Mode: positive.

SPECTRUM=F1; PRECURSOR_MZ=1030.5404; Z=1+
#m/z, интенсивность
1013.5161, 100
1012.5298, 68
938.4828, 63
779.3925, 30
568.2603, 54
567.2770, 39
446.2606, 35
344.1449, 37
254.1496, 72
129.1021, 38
Precursor loses NH3 to 1013.5161, H2O to 1012.5298. tR 2.8 min.

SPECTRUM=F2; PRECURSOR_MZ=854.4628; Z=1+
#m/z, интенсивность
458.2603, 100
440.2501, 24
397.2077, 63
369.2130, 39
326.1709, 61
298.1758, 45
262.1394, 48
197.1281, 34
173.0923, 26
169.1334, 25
Unknown. tR 2.7 min.

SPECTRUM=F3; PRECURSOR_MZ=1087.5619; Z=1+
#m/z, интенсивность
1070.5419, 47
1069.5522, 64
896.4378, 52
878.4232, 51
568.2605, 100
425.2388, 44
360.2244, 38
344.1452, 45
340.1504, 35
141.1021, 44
Precursor loses H2O to 1069.5522. tR 2.9 min.

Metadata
Sample origin: Streptomyces sp.
Instrument: Q Exactive
Study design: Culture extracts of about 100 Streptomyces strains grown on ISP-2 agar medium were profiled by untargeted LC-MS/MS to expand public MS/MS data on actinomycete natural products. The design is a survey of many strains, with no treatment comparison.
Medium: ISP-2 agar
Time: 14 days
Material: culture extract
Method: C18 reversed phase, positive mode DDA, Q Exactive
Extract: methanol
Project: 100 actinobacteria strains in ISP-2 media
Tags: Streptomyces, Natural Products, Actinobacteria
Repository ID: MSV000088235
